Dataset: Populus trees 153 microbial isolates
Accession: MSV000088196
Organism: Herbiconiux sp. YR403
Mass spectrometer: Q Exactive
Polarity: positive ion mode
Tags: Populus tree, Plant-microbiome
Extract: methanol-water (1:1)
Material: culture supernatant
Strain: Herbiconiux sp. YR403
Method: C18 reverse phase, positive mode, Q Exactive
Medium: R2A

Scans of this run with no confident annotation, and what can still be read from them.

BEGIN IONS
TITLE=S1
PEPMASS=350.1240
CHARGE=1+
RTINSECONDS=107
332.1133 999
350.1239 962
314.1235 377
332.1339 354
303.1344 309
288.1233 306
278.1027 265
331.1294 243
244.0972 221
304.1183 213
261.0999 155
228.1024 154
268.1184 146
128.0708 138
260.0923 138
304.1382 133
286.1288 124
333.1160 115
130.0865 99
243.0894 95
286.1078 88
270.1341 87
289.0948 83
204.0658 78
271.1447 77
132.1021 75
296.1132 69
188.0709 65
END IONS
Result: C17H20NO7+; most likely C17H19NO7 as [M+H]+. No structure assigned.

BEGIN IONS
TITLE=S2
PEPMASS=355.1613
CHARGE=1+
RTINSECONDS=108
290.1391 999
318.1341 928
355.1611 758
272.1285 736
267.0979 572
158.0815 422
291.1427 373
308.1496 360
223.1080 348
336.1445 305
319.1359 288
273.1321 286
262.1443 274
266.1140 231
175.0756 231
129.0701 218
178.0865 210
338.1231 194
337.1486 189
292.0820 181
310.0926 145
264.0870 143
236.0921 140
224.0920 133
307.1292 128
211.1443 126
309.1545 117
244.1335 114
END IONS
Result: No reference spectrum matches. No confident formula. Small ions: 158.0815 C7H12NO3+, 129.0701 C10H9+.

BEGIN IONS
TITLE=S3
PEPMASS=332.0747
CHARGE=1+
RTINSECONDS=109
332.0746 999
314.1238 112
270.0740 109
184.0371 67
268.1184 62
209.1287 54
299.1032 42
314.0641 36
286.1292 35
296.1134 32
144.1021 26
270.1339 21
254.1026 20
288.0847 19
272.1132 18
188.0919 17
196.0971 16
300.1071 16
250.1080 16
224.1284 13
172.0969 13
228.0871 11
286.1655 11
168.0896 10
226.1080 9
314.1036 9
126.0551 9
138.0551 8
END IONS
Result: Ion formula probably C14H15NNaO7+. Another ion of the same compound would help confirm this.

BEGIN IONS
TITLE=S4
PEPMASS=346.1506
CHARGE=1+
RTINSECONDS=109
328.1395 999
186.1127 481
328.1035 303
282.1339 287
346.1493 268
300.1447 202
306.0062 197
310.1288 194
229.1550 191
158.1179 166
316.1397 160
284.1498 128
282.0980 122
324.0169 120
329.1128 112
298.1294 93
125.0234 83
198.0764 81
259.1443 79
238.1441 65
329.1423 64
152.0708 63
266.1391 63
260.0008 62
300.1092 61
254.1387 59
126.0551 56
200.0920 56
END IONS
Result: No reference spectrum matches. No confident formula. Precursor loses H2O to 328.1395, 2 H2O to 310.1288, CH2O2 to 300.1447, CH2O2 + H2O to 282.1339. Small ions: 158.1179 C8H16NO2+, 152.0708 C8H10NO2+, 125.0234 C6H5O3+.

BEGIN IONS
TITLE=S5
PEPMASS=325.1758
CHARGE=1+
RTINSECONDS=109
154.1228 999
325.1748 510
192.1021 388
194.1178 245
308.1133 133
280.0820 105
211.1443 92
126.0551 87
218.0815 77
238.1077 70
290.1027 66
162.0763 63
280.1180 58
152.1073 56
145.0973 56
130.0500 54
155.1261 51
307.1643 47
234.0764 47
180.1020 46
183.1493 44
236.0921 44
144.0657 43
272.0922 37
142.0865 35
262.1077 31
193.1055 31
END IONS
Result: Ion formula probably C16H25N2O5+. Possibly formed in the source.

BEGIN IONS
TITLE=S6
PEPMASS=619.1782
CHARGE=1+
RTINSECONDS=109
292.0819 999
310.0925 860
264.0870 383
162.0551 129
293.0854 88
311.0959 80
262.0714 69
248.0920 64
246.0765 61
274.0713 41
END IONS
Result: The ion at 310.0925 would be the monomer if this is a proton-bound dimer. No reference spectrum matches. No confident formula.

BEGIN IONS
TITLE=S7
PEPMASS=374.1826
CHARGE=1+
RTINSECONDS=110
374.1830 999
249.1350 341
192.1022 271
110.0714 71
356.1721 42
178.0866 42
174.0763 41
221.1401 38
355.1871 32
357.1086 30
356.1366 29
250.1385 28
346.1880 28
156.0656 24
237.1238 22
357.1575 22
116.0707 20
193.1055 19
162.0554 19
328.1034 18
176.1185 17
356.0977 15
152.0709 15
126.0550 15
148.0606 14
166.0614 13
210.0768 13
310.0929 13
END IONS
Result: Ion formula probably C18H24N5O4+.

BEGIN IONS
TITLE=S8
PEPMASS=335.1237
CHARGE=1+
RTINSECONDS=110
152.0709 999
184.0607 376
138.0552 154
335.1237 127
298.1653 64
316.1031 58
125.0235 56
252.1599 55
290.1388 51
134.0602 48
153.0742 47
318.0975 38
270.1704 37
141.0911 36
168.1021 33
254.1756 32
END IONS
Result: C16H19N2O6+; most likely C16H18N2O6 as [M+H]+. No structure assigned.

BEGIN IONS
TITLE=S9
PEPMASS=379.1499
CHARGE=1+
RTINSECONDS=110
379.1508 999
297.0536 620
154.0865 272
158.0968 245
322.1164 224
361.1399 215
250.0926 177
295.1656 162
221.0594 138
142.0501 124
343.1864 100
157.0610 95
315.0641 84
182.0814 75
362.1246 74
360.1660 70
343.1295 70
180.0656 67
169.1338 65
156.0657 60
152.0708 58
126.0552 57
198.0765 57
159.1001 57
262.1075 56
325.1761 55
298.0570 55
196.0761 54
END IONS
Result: Ion formula probably C18H23N2O7+.

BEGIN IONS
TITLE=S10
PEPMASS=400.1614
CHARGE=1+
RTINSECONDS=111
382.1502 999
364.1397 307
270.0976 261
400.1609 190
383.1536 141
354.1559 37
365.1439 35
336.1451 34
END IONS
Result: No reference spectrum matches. Candidate ion formulas, none certain: C18H26NO9+ 0.76; C19H30NO4S2+ 0.10. The first would be C18H25NO9 as [M+H]+. Precursor loses H2O to 382.1502, 2 H2O to 364.1397.

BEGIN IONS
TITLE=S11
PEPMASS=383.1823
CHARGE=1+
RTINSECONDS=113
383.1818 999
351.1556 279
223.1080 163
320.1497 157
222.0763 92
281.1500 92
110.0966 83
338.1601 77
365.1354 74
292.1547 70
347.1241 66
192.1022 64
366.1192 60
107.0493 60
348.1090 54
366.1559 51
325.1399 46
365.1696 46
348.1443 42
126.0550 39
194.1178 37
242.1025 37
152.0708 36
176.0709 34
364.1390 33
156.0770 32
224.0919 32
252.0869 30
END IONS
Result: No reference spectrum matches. Candidate ion formulas, none certain: C18H27N2O7+ 0.44. Precursor loses NH3 to 366.1559, CH4O to 351.1556, H2O + NH3 to 348.1443, CH3NO to 338.1601. Small ions: 156.0770 C6H10N3O2+, 152.0708 C8H10NO2+, 110.0966 C7H12N+, 107.0493 C7H7O+.

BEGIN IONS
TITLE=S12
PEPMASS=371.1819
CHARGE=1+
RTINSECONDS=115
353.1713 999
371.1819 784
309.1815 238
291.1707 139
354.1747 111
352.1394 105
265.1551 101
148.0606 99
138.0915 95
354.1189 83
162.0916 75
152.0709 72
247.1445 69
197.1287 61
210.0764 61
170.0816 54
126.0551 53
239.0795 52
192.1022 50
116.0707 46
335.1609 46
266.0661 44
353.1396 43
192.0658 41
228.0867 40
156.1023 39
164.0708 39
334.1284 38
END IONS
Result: Ion formula probably C17H27N2O7+. Another ion of the same compound would help confirm this.

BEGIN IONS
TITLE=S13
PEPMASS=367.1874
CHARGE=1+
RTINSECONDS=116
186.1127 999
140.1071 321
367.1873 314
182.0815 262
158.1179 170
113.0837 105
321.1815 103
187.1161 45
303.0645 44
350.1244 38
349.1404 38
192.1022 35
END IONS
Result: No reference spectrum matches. Candidate ion formulas, none certain: C18H27N2O6+ 0.80. The first would be C18H26N2O6 as [M+H]+. Precursor loses CH2O2 to 321.1815. Small ions: 158.1179 C8H16NO2+, 140.1071 C8H14NO+.

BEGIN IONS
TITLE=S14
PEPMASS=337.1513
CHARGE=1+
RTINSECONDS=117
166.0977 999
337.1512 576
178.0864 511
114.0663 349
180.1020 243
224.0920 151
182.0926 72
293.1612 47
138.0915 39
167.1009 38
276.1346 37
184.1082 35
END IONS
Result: Ion formula probably C15H21N4O5+. Another ion of the same compound would help confirm this.

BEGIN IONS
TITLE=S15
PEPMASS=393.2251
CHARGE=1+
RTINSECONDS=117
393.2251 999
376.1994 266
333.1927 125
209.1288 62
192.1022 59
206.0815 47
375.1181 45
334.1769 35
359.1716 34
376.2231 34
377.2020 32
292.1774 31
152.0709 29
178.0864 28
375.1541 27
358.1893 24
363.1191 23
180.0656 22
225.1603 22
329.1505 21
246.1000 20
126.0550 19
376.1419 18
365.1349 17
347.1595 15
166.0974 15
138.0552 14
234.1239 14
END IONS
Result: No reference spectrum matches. Candidate ion formulas, none certain: C18H29N6O4+ 0.13. Precursor loses NH3 to 376.1994. Small ions: 166.0974 C8H12N3O+, 152.0709 C8H10NO2+, 138.0552 C7H8NO2+.

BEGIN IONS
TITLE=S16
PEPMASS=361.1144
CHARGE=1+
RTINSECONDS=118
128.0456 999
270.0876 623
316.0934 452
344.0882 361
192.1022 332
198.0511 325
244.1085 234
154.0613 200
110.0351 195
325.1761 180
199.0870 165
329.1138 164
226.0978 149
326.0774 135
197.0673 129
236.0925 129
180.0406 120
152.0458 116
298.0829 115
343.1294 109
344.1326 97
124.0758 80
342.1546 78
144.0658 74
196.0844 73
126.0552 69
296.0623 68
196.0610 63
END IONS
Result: C16H17N4O6+; most likely C16H16N4O6 as [M+H]+. No structure assigned.

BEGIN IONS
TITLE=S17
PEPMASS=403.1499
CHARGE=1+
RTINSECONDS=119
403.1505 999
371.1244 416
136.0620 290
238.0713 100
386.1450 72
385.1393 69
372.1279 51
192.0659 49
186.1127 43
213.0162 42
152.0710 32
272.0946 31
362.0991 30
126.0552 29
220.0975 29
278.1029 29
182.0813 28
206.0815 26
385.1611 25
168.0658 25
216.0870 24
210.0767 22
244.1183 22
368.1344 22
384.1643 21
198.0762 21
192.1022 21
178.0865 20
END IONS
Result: Ion formula probably C20H23N2O7+.

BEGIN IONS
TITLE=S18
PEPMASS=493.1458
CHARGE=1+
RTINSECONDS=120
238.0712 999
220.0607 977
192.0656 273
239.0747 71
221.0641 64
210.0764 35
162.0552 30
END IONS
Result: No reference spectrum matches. Candidate ion formulas, none certain: C23H29N2O6S2+ 0.09.

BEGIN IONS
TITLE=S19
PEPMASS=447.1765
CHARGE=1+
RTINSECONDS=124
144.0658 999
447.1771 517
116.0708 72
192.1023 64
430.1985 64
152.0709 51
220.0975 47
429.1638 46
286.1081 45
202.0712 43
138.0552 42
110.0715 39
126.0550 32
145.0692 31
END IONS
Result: C22H27N2O8+; most likely C22H26N2O8 as [M+H]+. No structure assigned.
Chance of each structure: COC(=O)Nc1cccc(-c2ccccc2OC2OC(CO)C(O)C(O)C2NC(C)=O)c1 as [M+H]+: 0.37; O=C(NCC1OC(C(=O)O)C(O)C(O)C1O)OCC1c2ccccc2-c2ccccc21 as [M+NH4]+: 0.14; CC(=O)NC1C(OC(=O)c2ccccc2)OC(CO)C(O)C1OC(=O)c1ccccc1 as [M+NH4]+: 0.12; CC(=O)NC1C(OC(=O)c2ccccc2)OC(COC(=O)c2ccccc2)C(O)C1O as [M+NH4]+: 0.08; something else: 0.29
